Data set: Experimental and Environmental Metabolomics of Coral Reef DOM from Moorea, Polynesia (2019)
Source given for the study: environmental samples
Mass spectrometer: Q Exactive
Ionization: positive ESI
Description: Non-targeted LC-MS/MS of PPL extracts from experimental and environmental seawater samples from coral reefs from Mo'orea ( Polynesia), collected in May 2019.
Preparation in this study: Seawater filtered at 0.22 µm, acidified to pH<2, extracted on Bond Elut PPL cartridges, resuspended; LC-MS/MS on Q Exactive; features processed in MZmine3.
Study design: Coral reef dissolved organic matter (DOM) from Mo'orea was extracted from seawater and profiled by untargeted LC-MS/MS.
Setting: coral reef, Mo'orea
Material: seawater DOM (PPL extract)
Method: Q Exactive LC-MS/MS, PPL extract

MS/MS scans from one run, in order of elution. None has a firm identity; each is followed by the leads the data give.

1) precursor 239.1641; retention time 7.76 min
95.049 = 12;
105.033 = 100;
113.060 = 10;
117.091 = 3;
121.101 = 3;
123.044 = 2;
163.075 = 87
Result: Likely formula C14H22O3 ([M+H]+, ion C14H23O3+).
Assigned peaks: 113.060: C6H9O2+; 105.033: C7H5O+; 95.049: C6H7O+

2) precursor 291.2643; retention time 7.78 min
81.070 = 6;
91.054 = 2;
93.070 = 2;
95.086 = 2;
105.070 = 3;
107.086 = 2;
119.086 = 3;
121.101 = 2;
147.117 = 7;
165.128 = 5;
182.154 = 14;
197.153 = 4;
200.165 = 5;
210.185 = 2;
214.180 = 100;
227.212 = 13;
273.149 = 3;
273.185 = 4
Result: Fragments with one fitting formula: 81.070 C6H9+. No confident formula. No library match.

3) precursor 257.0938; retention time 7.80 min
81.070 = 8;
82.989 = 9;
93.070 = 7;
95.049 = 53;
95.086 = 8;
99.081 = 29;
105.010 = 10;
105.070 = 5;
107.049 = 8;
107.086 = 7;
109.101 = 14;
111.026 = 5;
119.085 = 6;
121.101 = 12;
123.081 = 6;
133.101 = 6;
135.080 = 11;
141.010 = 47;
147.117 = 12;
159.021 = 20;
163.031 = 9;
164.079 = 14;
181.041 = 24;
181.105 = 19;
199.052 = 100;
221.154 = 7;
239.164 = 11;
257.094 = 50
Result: Fragments with one fitting formula: 147.117 C11H15+, 135.080 C9H11O+, 133.101 C10H13+, 123.081 C8H11O+, 121.101 C9H13+, 119.085 C9H11+, 109.101 C8H13+, 107.086 C8H11+, 107.049 C7H7O+, 105.070 C8H9+, 99.081 C6H11O+, 95.086 C7H11+, 95.049 C6H7O+, 93.070 C7H9+, 81.070 C6H9+. Ranked ion formulas (unconfirmed): C12H18O4P+, score 0.44; C13H18ClO3+, score 0.09. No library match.

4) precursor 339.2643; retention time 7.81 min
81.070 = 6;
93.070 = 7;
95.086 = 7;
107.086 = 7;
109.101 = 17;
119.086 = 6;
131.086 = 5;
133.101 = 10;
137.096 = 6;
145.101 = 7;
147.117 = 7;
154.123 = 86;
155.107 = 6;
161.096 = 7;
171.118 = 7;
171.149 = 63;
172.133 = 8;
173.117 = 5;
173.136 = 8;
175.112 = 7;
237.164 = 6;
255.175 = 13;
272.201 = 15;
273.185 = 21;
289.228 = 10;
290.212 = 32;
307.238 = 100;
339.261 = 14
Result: Best ion formula, uncertain: C19H35N2O3+.
Assigned peaks: 339.261: C19H35N2O3+ (precursor); 307.238: C18H31N2O2+ (CH4O lost); 290.212: C18H28NO2+ (CH7NO lost); 289.228: C18H29N2O+ (CH6O2 lost); 272.201: C18H26NO+ (CH9NO2 lost); 175.112: C12H15O+; 173.117: C9H17O3+; 172.133: C9H18NO2+; 171.149: C9H19N2O+; 171.118: C13H15+; 161.096: C11H13O+; 155.107: C9H15O2+; 154.123: C9H16NO+; 147.117: C11H15+; 145.101: C11H13+; 137.096: C9H13O+; 133.101: C10H13+; 131.086: C10H11+; 119.086: C9H11+; 109.101: C8H13+; 107.086: C8H11+; 95.086: C7H11+; 93.070: C7H9+; 81.070: C6H9+

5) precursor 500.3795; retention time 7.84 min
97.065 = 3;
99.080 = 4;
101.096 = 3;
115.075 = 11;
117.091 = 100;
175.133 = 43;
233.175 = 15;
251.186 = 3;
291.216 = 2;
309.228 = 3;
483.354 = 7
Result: Likely PPG (8), CC(O)COC(C)COC(C)COC(C)COC(C)COC(C)COC(C)COC(C)CO (C24H50O9, [M+NH4]+). Class: Organooxygen compounds.
Assigned peaks: 483.354: C24H51O9+ (NH3 lost); 233.175: C12H25O4+; 175.133: C9H19O3+; 117.091: C6H13O2+; 115.075: C6H11O2+
Ranked candidates for C24H50O9 [M+NH4]+: 77% PPG (8), CC(O)COC(C)COC(C)COC(C)COC(C)COC(C)COC(C)COC(C)CO; 5% OCCCOCCCOCCCOCCCOCCCOCCCOCCCOCCCO; 4% CC(O)COC(C)COC(C)COC(C)COCC(C)OCC(C)OCC(C)OCC(C)O; 14% something else

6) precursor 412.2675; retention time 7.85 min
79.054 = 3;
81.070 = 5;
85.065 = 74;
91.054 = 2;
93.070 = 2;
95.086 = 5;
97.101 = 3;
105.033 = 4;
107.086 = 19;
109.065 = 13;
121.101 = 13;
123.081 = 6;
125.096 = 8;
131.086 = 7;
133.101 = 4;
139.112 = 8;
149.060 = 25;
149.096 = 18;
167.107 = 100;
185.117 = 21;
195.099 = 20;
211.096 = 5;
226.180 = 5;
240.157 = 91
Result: Fragments with one fitting formula: 167.107 C10H15O2+, 149.096 C10H13O+, 139.112 C9H15O+, 131.086 C10H11+, 125.096 C8H13O+, 123.081 C8H11O+, 121.101 C9H13+, 109.065 C7H9O+, 107.086 C8H11+, 95.086 C7H11+, 85.065 C5H9O+. No confident formula. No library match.

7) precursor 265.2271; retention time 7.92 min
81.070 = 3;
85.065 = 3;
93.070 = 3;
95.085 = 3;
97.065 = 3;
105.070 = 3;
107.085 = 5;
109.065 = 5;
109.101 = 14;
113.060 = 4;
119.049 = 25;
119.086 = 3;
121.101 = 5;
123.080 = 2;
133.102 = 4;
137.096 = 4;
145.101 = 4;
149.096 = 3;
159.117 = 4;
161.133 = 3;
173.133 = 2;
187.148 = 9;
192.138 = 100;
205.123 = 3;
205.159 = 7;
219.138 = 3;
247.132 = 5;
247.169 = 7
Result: Best ion formula, uncertain: C16H29N2O+. The call may need more than this one scan.
Assigned peaks: 205.159: C14H21O+ (C2H8N2 lost); 192.138: C12H18NO+ (C4H11N lost); 187.148: C14H19+ (C2H10N2O lost); 145.101: C11H13+; 137.096: C9H13O+; 121.101: C9H13+; 119.049: C8H7O+; 109.101: C8H13+; 109.065: C7H9O+; 107.085: C8H11+

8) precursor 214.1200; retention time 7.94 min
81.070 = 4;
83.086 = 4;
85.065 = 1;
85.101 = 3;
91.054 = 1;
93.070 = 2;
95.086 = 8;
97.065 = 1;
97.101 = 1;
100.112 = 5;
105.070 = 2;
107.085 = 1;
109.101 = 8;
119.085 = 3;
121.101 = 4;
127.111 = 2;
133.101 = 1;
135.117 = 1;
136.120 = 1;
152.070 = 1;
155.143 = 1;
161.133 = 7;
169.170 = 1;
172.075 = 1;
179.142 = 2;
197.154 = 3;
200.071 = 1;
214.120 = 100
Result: Best ion formula, uncertain: C12H17NNaO+. This scan alone may not settle the call.
Assigned peaks: 214.120: C12H17NNaO+ (precursor); 161.133: C12H17+ (NNaO lost); 135.117: C10H15+ (C2H2NNaO lost); 133.101: C10H13+ (C2H4NNaO lost); 127.111: C8H15O+ (C4H2NNa lost); 121.101: C9H13+ (C3H4NNaO lost); 119.085: C9H11+ (C3H6NNaO lost); 109.101: C8H13+; 107.085: C8H11+; 105.070: C8H9+; 100.112: C6H14N+; 97.101: C7H13+; 97.065: C6H9O+; 95.086: C7H11+; 93.070: C7H9+; 91.054: C7H7+; 85.101: C6H13+; 85.065: C5H9O+; 83.086: C6H11+; 81.070: C6H9+

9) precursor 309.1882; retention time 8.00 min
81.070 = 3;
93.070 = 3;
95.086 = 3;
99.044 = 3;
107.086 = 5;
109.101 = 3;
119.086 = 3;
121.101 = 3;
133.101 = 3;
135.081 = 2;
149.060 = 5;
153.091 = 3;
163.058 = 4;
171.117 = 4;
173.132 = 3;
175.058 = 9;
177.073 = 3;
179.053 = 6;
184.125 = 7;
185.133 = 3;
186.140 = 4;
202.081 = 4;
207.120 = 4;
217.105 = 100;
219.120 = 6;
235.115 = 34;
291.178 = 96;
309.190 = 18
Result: Precursor loses H2O to 291.178. Fragments with one fitting formula: 107.086 C8H11+. Ranked ion formulas (unconfirmed): C18H29O2S+, score 0.12. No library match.

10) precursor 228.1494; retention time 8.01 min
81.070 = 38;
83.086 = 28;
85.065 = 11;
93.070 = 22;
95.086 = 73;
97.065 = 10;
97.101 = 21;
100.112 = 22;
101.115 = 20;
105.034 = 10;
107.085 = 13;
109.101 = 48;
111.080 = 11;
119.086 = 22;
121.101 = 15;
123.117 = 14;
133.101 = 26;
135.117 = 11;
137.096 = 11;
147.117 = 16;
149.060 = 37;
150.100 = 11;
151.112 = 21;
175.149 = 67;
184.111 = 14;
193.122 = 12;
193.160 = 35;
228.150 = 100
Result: Best ion formula, uncertain: C14H18N3+.
Assigned peaks: 228.150: C14H18N3+ (precursor); 147.117: C11H15+ (C3H3N3 lost); 135.117: C10H15+ (C4H3N3 lost); 133.101: C10H13+ (C4H5N3 lost); 123.117: C9H15+; 121.101: C9H13+; 119.086: C9H11+; 109.101: C8H13+; 107.085: C8H11+; 100.112: C6H14N+; 97.101: C7H13+; 95.086: C7H11+; 93.070: C7H9+; 83.086: C6H11+; 81.070: C6H9+

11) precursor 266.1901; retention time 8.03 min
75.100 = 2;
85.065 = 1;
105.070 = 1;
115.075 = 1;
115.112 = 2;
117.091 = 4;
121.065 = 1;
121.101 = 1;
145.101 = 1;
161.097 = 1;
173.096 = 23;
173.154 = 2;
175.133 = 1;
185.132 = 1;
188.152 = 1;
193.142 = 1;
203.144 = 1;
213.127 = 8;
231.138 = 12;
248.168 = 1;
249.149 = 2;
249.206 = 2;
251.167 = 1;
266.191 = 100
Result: Fragments with one fitting formula: 173.154 C10H21O2+, 117.091 C6H13O2+, 115.112 C7H15O+. No confident formula. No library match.

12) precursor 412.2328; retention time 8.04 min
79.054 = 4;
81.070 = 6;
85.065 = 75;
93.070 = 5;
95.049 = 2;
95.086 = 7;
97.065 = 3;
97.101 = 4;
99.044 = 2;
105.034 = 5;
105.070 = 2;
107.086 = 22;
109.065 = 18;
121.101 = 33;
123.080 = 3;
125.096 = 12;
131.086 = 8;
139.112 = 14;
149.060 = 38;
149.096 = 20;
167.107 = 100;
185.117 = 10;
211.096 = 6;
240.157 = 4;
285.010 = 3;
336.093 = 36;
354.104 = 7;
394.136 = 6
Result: Likely formula C21H30O7 ([M+NH4]+, ion C21H34NO7+).
Assigned peaks: 211.096: C11H15O4+; 185.117: C10H17O3+; 167.107: C10H15O2+; 149.096: C10H13O+; 149.060: C9H9O2+; 139.112: C9H15O+; 131.086: C10H11+; 125.096: C8H13O+; 121.101: C9H13+; 109.065: C7H9O+; 107.086: C8H11+; 105.034: C7H5O+; 95.086: C7H11+; 93.070: C7H9+; 85.065: C5H9O+; 81.070: C6H9+

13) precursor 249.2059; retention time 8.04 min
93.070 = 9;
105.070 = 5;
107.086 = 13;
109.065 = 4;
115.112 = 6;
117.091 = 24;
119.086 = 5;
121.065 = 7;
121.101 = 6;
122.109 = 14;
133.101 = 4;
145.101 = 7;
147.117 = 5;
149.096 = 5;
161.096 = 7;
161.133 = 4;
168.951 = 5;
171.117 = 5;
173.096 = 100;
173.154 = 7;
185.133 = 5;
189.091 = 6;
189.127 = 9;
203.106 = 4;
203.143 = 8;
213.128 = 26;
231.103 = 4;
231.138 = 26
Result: Likely formula C13H28O4 ([M+H]+, ion C13H29O4+). Much of the strong signal is not assigned to this ion.

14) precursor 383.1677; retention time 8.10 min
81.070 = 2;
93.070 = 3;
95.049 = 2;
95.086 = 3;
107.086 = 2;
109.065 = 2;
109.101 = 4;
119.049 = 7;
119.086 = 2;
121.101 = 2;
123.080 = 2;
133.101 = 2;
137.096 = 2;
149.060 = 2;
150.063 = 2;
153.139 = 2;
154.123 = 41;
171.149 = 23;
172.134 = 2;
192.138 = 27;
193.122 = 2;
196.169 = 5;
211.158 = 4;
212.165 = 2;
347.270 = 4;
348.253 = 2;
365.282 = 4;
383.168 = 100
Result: Composition C17H28NaO8+; not identified further. This ion alone may not settle the call.

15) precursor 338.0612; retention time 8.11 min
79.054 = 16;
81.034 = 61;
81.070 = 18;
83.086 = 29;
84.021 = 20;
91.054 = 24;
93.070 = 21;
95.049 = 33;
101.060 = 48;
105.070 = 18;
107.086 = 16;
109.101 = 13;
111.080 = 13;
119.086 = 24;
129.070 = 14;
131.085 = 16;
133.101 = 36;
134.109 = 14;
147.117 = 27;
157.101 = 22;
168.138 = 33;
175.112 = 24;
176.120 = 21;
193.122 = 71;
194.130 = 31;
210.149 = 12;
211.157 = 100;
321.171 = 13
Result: Fragments with one fitting formula: 133.101 C10H13+, 131.085 C10H11+, 129.070 C10H9+, 119.086 C9H11+, 111.080 C7H11O+, 109.101 C8H13+, 107.086 C8H11+, 105.070 C8H9+, 101.060 C5H9O2+, 95.049 C6H7O+, 93.070 C7H9+, 91.054 C7H7+, 83.086 C6H11+, 81.070 C6H9+, 81.034 C5H5O+, 79.054 C6H7+. Often a marker: 91.054 (benzyl or tropylium); isomers are possible. No confident formula. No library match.

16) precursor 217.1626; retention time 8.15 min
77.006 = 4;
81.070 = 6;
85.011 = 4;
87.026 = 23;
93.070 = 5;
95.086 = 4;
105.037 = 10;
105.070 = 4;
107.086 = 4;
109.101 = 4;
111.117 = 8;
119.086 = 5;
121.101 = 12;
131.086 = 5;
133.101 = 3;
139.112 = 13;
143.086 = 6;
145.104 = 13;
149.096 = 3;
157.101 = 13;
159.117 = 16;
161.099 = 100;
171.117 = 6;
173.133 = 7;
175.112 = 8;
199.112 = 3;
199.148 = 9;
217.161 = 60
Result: Best ion formula, uncertain: C12H25OS+. The call may need more than this one scan.
Assigned peaks: 217.161: C12H25OS+ (precursor); 161.099: C8H17OS+ (C4H8 lost); 145.104: C8H17S+ (C4H8O lost); 139.112: C9H15O+ (C3H10S lost); 121.101: C9H13+ (C3H12OS lost); 111.117: C8H15+; 109.101: C8H13+; 105.037: C4H9OS+; 93.070: C7H9+; 87.026: C4H7S+; 81.070: C6H9+

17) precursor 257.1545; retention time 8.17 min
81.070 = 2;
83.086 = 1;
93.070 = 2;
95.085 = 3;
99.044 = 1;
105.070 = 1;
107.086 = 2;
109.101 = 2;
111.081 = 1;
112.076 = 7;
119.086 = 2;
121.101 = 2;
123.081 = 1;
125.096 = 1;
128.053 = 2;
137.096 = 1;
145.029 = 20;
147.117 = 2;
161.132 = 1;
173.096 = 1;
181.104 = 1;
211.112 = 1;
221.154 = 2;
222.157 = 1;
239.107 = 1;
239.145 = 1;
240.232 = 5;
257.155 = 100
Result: Best ion formula, uncertain: C17H21O2+. Possibly formed in the source.
Assigned peaks: 257.155: C17H21O2+ (precursor); 211.112: C15H15O+ (C2H6O lost); 173.096: C12H13O+ (C5H8O lost); 161.132: C12H17+ (C5H4O2 lost); 147.117: C11H15+; 145.029: C9H5O2+; 137.096: C9H13O+; 125.096: C8H13O+; 123.081: C8H11O+; 121.101: C9H13+; 119.086: C9H11+; 111.081: C7H11O+; 109.101: C8H13+; 107.086: C8H11+; 105.070: C8H9+; 99.044: C5H7O2+; 95.085: C7H11+; 93.070: C7H9+; 83.086: C6H11+; 81.070: C6H9+

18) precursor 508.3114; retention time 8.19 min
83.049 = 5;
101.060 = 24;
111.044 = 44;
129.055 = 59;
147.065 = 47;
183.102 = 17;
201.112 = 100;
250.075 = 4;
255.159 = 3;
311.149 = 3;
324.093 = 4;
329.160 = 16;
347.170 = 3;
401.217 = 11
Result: Likely O=C(CCCCC(=O)OCCCCOC(=O)CCCCC(=O)OCCCCO)OCCCCO (C24H42O10, [M+NH4]+). Class: Carboxylic acids and derivatives.
Assigned peaks: 201.112: C10H17O4+; 183.102: C10H15O3+; 147.065: C6H11O4+; 129.055: C6H9O3+; 111.044: C6H7O2+; 101.060: C5H9O2+; 83.049: C5H7O+
Ranked candidates for C24H42O10 [M+NH4]+: 78% O=C(CCCCC(=O)OCCCCOC(=O)CCCCC(=O)OCCCCO)OCCCCO; 22% something else

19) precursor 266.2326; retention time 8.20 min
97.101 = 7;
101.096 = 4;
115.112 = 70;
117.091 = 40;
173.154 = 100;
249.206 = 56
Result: Likely Tri(propylene glycol) butyl ether, CCCCOCC(C)OCC(C)OCC(C)O (C13H28O4, [M+NH4]+). Class: Organooxygen compounds.
Assigned peaks: 249.206: C13H29O4+ (NH3 lost); 173.154: C10H21O2+ (C3H11NO2 lost); 117.091: C6H13O2+; 115.112: C7H15O+; 101.096: C6H13O+; 97.101: C7H13+
Ranked candidates for C13H28O4 [M+NH4]+: 71% Tri(propylene glycol) butyl ether, CCCCOCC(C)OCC(C)OCC(C)O; 8% 3-[3-(3-butoxypropoxy)propoxy]propan-1-ol, CCCCOCCCOCCCOCCCO; 21% something else
